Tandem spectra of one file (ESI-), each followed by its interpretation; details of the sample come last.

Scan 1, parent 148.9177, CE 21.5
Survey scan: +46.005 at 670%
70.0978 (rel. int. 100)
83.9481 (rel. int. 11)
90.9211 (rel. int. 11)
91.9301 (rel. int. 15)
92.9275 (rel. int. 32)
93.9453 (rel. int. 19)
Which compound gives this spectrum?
Likely inorganic or metal-containing ion. Confidence 0.80. RT = 1.7 min

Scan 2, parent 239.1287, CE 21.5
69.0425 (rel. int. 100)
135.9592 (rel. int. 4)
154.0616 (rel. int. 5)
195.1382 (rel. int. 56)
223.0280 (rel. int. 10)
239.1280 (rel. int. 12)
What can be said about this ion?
Tentative composition C13H19O4-. A better scan would help confirm this. Much of the strong signal is not assigned to this ion. RT = 1.7 min

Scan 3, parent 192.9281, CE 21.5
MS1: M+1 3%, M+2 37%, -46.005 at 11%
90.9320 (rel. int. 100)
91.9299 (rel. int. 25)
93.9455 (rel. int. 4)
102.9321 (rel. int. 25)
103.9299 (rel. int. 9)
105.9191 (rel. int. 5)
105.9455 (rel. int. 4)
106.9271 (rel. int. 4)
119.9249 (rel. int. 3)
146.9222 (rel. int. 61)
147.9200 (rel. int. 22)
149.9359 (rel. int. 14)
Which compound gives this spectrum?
Likely inorganic or metal-containing ion. Confidence 0.80. RT = 1.7 min

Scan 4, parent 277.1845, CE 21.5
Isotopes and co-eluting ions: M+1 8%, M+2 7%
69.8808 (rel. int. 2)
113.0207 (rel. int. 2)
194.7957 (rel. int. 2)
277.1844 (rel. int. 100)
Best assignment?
Ion formula C14H29O3S-; adduct and structure open. A better scan would help confirm this. RT = 1.7 min

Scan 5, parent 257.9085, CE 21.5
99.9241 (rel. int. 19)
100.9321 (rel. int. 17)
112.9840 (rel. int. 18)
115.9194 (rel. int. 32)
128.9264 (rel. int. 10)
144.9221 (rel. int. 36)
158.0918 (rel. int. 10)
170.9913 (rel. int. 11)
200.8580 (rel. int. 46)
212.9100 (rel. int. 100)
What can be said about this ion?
Likely inorganic or metal-containing ion. Confidence 0.80. RT = 1.7 min

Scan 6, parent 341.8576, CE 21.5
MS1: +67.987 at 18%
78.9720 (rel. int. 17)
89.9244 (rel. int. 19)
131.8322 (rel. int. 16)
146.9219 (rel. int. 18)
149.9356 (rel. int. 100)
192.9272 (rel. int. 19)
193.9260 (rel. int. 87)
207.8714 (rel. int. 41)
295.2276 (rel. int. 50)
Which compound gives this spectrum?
Likely inorganic or metal-containing ion. Confidence 0.80. RT = 1.7 min

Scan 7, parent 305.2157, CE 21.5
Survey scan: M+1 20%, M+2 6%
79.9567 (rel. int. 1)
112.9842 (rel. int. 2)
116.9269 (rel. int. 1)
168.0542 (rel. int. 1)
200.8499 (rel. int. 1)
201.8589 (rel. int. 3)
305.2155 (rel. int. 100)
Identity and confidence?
Ion formula C16H33O3S-; adduct and structure open. A better scan would help confirm this. RT = 1.7 min

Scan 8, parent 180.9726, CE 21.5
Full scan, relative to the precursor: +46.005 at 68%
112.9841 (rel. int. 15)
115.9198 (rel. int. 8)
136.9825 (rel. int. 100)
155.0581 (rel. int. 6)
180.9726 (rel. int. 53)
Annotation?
Likely inorganic or metal-containing ion. Confidence 0.65. RT = 1.7 min

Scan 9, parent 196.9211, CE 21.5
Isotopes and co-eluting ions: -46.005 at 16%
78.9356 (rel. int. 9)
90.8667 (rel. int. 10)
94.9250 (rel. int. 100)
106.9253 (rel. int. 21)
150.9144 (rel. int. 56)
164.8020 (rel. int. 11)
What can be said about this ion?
Likely inorganic or metal-containing ion. A better scan would help confirm this. Confidence 0.78. RT = 1.7 min

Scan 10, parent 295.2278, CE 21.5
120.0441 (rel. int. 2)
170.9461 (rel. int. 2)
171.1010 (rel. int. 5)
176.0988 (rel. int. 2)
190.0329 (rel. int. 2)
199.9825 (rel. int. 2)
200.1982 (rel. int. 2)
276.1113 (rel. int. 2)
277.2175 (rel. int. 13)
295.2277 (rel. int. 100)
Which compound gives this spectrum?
Ion formula C18H31O3-; adduct and structure open. The spectrum may be mixed. RT = 1.7 min

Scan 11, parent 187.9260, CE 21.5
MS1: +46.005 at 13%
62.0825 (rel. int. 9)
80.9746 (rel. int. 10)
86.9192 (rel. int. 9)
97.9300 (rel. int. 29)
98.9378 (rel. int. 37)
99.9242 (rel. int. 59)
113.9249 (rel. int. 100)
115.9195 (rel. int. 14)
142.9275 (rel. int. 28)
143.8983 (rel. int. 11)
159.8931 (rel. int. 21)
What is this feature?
Likely inorganic or metal-containing ion. Confidence 0.80. RT = 1.7 min

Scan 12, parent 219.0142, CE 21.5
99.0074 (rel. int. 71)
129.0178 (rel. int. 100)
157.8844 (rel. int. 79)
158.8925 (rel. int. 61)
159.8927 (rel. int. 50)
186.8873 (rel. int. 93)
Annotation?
Likely inorganic or metal-containing ion. Confidence 0.80. RT = 1.7 min

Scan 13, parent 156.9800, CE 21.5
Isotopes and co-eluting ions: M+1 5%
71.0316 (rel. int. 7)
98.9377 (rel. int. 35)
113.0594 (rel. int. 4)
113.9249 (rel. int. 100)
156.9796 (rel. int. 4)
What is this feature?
Likely inorganic or metal-containing ion. Confidence 0.80. RT = 1.8 min

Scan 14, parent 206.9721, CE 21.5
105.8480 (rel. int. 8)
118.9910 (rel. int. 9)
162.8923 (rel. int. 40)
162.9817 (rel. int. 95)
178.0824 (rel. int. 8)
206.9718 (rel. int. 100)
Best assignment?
Likely inorganic or metal-containing ion. A better scan would help confirm this. Confidence 0.78. RT = 1.8 min

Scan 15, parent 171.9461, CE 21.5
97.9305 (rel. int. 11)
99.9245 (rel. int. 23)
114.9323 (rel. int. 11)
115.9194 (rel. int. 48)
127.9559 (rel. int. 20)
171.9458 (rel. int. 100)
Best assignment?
Likely inorganic or metal-containing ion. Confidence 0.80. RT = 1.8 min

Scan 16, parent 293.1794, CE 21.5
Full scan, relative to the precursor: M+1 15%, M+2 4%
96.9593 (rel. int. 1) <HO4S->
236.1050 (rel. int. 1)
293.1795 (rel. int. 100) <C14H29O4S- (precursor)>
Which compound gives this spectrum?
Likely formula C14H30O4S ([M-H]-, ion C14H29O4S-). Class: Organic sulfuric acids and derivatives. Confidence 0.98. RT = 1.8 min.
Possible structures for C14H30O4S [M-H]- (probability): Myristyl sulfate, CCCCCCCCCCCCCCOS(=O)(=O)O: 0.30 | sodium-tetradecyl-sulfate, CCCCC(CC)CCC(CC(C)C)OS(=O)(=O)O: 0.28 | something else: 0.42

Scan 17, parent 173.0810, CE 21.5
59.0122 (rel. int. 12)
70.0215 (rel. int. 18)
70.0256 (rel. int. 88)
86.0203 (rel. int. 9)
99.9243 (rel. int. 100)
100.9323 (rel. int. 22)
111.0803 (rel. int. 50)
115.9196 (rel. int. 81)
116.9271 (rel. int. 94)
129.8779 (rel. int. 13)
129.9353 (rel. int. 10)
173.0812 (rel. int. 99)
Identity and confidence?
Likely inorganic or metal-containing ion. A better scan would help confirm this. Confidence 0.78. RT = 1.8 min

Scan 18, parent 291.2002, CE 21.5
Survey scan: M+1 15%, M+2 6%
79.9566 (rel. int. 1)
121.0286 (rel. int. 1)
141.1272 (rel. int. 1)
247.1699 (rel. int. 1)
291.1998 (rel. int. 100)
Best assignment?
Likely formula C15H32O3S ([M-H]-, ion C15H31O3S-). RT = 1.8 min

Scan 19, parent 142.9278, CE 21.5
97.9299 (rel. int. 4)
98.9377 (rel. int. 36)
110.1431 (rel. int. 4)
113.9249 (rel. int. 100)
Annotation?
Likely inorganic or metal-containing ion. A better scan would help confirm this. Confidence 0.78. RT = 1.8 min

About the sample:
Source: Solanum lycopersicum
Mass spectrometer: Thermo Q Exactive Plus Orbitrap
Sample metadata: strain: Moneymaker; method: C30 reversed phase, negative mode; extract: isopropanol/chloroform/methanol lipid extraction; material: roots; treatment: hypoxia (48 h waterlogging)
Data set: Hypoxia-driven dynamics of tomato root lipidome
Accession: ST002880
